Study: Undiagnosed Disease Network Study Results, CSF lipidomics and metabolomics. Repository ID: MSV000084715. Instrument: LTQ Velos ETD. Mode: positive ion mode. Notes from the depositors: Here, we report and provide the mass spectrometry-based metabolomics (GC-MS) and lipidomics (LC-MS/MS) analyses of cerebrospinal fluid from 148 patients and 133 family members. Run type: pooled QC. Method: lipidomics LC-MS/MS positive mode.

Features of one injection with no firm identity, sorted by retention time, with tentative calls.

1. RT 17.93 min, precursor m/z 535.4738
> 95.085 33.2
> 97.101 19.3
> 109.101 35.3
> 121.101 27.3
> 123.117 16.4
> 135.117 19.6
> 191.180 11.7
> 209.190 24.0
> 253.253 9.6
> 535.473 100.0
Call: Best ion formula, uncertain: C34H63O4+.
Assigned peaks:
  m/z 535.473 C34H63O4+ (precursor)
  m/z 253.253 C17H33O+
  m/z 209.190 C14H25O+
  m/z 191.180 C14H23+
  m/z 135.117 C10H15+
  m/z 123.117 C9H15+
  m/z 121.101 C9H13+
  m/z 109.101 C8H13+
  m/z 97.101 C7H13+
  m/z 95.085 C7H11+

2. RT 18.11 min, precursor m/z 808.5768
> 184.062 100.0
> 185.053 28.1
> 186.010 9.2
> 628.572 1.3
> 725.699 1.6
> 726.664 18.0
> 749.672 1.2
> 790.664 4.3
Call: Best ion formula, uncertain: C46H81NO8P+. The selected precursor is its M+2 isotope peak.

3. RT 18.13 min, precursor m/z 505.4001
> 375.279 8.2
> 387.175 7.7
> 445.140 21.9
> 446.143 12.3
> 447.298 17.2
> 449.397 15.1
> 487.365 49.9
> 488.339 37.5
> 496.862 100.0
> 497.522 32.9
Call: Best ion formula, uncertain: C30H53N2O4+. This scan alone may not settle the call.

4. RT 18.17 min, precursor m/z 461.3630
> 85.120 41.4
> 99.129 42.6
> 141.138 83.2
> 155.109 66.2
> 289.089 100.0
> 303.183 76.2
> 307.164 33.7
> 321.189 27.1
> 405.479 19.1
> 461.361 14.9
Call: Best ion formula, uncertain: C29H49O4+. This scan alone may not settle the call. Some main peaks are unassigned, so the spectrum may be mixed.

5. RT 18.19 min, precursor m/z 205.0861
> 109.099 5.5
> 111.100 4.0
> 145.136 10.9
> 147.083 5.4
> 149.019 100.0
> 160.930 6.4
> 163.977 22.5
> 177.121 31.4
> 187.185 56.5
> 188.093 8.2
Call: Best ion formula, uncertain: C12H13O3+. This scan alone may not settle the call. Some main peaks are unassigned, so the spectrum may be mixed.

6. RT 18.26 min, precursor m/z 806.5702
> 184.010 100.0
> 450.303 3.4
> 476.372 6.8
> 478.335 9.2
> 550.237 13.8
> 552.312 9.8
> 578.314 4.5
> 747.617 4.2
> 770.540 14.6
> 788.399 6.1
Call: Best ion formula, uncertain: C46H81NO8P+.

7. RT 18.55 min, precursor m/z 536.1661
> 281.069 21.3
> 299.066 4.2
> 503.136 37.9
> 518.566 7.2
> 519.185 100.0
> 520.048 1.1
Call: Reads as siloxane background ion. This scan alone may not settle the call.

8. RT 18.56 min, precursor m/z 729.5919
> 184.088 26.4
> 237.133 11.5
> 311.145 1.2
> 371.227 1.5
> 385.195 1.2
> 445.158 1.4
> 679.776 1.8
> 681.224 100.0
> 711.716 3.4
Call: Best ion formula, uncertain: C41H82N2O6P+. This scan alone may not settle the call. Some main peaks are unassigned, so the spectrum may be mixed.

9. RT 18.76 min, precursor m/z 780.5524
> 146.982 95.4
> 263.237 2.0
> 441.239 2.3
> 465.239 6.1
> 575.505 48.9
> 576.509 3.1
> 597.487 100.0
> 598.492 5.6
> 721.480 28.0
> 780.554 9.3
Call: Likely formula C42H80NO8P ([M+Na]+, ion C42H80NNaO8P+). Likely class: Glycerophospholipids.
Assigned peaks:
  m/z 780.554 C42H80NNaO8P+ (precursor)
  m/z 721.480 C39H71NaO8P+
  m/z 575.505 C37H67O4+
  m/z 465.239 C23H39NaO6P+
  m/z 146.982 C2H5NaO4P+

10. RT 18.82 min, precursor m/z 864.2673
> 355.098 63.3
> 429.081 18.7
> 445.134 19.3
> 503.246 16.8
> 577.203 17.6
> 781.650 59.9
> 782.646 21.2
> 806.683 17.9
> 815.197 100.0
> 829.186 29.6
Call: Reads as siloxane background ion. This scan alone may not settle the call.

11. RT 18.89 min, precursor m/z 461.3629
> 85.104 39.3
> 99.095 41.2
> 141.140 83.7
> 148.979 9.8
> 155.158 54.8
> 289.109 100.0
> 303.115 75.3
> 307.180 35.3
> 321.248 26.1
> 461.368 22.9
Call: Ion formula C29H49O4+; adduct and structure open. This scan alone may not settle the call. Some main peaks are unassigned, so the spectrum may be mixed.

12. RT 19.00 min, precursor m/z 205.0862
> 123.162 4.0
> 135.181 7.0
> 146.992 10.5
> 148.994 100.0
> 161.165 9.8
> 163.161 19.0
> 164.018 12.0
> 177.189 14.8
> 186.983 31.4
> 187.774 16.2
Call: Best ion formula, uncertain: C12H13O3+. This scan alone may not settle the call. Some main peaks are unassigned, so the spectrum may be mixed.

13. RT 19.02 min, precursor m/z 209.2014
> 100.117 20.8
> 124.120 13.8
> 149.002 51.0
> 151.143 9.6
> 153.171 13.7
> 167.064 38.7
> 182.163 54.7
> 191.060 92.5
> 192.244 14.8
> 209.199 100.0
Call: Ion formula C13H25N2+; adduct and structure open. This scan alone may not settle the call.

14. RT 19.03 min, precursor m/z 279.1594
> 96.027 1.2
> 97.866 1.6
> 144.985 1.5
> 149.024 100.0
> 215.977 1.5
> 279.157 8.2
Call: Likely formula C16H22O4 ([M+H]+, ion C16H23O4+).
Possible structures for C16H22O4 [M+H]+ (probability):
  Dibutyl phthalate, CCCCOC(=O)c1ccccc1C(=O)OCCCC, p=30%
  Diisobutyl phthalate, CC(C)COC(=O)c1ccccc1C(=O)OCC(C)C, p=7%
  Octyl hydrogen phthalate, CCCCCCCCOC(=O)c1ccccc1C(=O)O, p=7%
  something else, p=56%
Assigned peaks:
  m/z 279.157 C16H23O4+ (precursor)
  m/z 149.024 C8H5O3+

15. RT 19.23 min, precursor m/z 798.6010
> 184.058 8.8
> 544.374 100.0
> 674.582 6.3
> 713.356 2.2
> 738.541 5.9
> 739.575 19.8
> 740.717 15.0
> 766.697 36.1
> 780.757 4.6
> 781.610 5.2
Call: Best ion formula, uncertain: C45H85NO8P+.

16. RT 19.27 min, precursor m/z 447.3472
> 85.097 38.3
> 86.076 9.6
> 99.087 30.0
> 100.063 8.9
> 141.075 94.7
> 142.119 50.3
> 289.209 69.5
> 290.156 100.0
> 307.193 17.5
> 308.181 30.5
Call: Best ion formula, uncertain: C28H47O4+. This scan alone may not settle the call. Some main peaks are unassigned, so the spectrum may be mixed.

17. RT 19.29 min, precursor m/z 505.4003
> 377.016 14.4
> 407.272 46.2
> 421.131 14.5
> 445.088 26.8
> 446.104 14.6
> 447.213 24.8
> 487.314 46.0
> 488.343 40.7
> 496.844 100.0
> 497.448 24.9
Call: Best ion formula, uncertain: C30H53N2O4+. This scan alone may not settle the call. Some main peaks are unassigned, so the spectrum may be mixed.

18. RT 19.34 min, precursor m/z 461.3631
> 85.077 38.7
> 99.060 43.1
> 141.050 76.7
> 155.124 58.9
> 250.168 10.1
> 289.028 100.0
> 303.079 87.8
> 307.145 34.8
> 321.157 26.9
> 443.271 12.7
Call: Ion formula C29H49O4+; adduct and structure open. This scan alone may not settle the call. Some main peaks are unassigned, so the spectrum may be mixed.

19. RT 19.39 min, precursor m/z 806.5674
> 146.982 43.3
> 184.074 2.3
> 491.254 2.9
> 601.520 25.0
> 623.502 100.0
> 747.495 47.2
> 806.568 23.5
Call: Likely the lipid PC 36:3 (C44H82NO8P, [M+Na]+).
Assigned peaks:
  m/z 806.568 C44H82NNaO8P+ (precursor)
  m/z 747.495 C41H73NaO8P+
  m/z 601.520 C39H69O4+
  m/z 146.982 C2H5NaO4P+

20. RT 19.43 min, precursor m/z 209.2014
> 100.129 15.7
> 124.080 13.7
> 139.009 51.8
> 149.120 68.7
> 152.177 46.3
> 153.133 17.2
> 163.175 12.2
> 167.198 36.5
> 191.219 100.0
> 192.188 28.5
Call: Ion formula C13H25N2+; adduct and structure open. This scan alone may not settle the call.

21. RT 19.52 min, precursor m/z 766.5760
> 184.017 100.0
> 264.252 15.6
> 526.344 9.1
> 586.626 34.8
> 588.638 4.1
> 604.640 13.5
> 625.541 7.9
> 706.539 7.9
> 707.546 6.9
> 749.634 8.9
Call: Likely the lipid PC 36:3 (C44H82NO8P, [M+H-H2O]+).
Assigned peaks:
  m/z 184.017 C7H7NO3P+

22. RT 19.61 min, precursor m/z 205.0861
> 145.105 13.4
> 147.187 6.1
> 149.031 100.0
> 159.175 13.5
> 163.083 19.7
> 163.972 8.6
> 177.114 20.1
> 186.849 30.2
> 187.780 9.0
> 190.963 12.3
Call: Best ion formula, uncertain: C12H13O3+. This scan alone may not settle the call. Some main peaks are unassigned, so the spectrum may be mixed.

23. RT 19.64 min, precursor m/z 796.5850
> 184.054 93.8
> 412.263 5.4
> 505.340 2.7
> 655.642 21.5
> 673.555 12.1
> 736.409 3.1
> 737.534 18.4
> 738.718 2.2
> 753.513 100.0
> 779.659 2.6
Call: Best ion formula, uncertain: C45H83NO8P+. Some main peaks are unassigned, so the spectrum may be mixed.

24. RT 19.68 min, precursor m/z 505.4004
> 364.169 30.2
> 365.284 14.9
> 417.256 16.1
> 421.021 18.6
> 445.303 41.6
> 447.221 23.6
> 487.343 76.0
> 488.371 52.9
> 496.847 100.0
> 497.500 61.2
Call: Best ion formula, uncertain: C30H53N2O4+. This scan alone may not settle the call.

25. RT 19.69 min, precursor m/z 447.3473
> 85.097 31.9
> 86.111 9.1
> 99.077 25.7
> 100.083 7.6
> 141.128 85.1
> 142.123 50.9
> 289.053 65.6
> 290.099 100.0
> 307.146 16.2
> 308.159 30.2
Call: Best ion formula, uncertain: C28H47O4+. Some main peaks are unassigned, so the spectrum may be mixed.

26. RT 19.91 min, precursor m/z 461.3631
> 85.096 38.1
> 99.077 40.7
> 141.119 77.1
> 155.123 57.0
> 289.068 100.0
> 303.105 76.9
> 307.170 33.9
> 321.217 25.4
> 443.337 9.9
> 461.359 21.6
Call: Ion formula C29H49O4+; adduct and structure open. This scan alone may not settle the call. Some main peaks are unassigned, so the spectrum may be mixed.

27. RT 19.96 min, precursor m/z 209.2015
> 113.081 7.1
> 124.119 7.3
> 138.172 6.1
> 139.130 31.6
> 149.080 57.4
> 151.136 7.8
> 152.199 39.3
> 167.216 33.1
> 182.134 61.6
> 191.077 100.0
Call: Ion formula C13H25N2+; adduct and structure open. This scan alone may not settle the call.

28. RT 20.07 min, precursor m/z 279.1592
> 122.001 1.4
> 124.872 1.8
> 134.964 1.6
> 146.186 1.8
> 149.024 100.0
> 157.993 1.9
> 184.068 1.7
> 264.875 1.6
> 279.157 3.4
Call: Likely formula C16H22O4 ([M+H]+, ion C16H23O4+).
Possible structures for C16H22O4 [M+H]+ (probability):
  Dibutyl phthalate, CCCCOC(=O)c1ccccc1C(=O)OCCCC, p=35%
  Diisobutyl phthalate, CC(C)COC(=O)c1ccccc1C(=O)OCC(C)C, p=7%
  Octyl hydrogen phthalate, CCCCCCCCOC(=O)c1ccccc1C(=O)O, p=6%
  MEHP, CCCCC(CC)COC(=O)c1ccccc1C(=O)O, p=5%
  something else, p=47%
Assigned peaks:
  m/z 279.157 C16H23O4+ (precursor)
  m/z 149.024 C8H5O3+

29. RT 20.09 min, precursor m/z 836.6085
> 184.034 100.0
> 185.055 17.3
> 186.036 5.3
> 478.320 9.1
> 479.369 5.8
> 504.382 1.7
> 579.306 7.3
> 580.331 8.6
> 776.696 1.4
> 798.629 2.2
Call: Best ion formula, uncertain: C48H85NO8P+. The selected precursor is its M+2 isotope peak.

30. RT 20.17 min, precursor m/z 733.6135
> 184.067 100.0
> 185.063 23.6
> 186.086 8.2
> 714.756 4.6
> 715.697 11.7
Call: Best ion formula, uncertain: C42H86O7P+. This scan alone may not settle the call. Some main peaks are unassigned, so the spectrum may be mixed.
